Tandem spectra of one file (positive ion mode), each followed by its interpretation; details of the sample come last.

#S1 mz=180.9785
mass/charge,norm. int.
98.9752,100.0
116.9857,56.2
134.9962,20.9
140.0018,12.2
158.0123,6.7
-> Reads as inorganic or metal-containing ion. Estimated probability 0.80. Retention time: 3.7 min.

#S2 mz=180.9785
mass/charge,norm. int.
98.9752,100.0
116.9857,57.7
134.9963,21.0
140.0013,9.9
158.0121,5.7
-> Reads as inorganic or metal-containing ion. Estimated probability 0.80. Retention time: 3.6 min.

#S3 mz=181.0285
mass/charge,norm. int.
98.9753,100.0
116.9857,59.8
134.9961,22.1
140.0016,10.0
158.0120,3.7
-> Likely calcium adduct ion: CaC6H9N2O2+. Estimated probability 0.89. Retention time: 3.7 min.

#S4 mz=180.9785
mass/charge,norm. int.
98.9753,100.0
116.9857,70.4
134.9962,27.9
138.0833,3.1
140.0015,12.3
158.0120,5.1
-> Reads as inorganic or metal-containing ion. Estimated probability 0.80. Retention time: 3.8 min.

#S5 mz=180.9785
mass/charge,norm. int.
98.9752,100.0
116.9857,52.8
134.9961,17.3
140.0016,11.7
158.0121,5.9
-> Reads as inorganic or metal-containing ion. Estimated probability 0.80. Retention time: 3.3 min.

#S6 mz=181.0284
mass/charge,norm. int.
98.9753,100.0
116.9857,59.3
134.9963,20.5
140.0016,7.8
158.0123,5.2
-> Likely calcium adduct ion: CaC6H9N2O2+. Estimated probability 0.89. Retention time: 3.3 min.

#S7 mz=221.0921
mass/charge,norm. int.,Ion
56.9705,5.5,
60.0379,6.8,
90.0371,12.2,
104.1069,100.0,
117.0739,6.3,
134.0599,32.1,C8H8NO+ loss of C3H5NO2
160.0754,8.5,C10H10NO+ loss of CH3NO2
162.0547,48.2,C9H8NO2+ loss of C2H5NO
204.0651,38.3,C11H10NO3+ loss of NH3
-> Ion C11H13N2O3+, likely [M+H]+ of C11H12N2O3; structure open. Estimated probability 0.80. Retention time: 3.4 min.

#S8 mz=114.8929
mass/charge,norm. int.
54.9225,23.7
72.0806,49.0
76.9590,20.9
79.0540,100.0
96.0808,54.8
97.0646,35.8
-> Unknown. Retention time: 3.7 min.

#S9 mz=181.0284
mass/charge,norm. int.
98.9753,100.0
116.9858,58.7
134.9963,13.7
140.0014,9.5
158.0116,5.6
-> Likely calcium adduct ion: CaC6H9N2O2+. Estimated probability 0.89. Retention time: 3.2 min.

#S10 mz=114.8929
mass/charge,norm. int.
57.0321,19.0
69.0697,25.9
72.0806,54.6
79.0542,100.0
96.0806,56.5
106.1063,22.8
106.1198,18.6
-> No confident match or formula. Retention time: 3.6 min.

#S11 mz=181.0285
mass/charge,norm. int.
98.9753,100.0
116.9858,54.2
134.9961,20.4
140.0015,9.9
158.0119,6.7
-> Likely calcium adduct ion: CaC6H9N2O2+. Estimated probability 0.89. Retention time: 3.5 min.

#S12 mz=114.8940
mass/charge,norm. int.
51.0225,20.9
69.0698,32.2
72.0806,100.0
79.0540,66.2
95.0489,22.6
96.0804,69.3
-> Unassigned. Retention time: 3.7 min.

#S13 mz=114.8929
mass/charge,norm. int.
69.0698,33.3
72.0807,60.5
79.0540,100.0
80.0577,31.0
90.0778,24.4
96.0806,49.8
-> No annotation. Retention time: 3.3 min.

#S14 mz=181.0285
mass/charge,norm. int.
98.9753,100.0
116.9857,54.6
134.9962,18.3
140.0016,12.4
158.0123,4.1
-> Likely calcium adduct ion: CaC6H9N2O2+. Estimated probability 0.89. Retention time: 3.6 min.

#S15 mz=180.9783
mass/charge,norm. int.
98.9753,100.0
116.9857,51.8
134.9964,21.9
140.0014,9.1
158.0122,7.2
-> Reads as inorganic or metal-containing ion. Estimated probability 0.80. Retention time: 3.5 min.

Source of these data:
Acquired on: Thermo Fusion
Material: metabolite standards
Method: positive ion mode
Run type: standard
Project: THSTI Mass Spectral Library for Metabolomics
Keywords: metabolomics, standards
MassIVE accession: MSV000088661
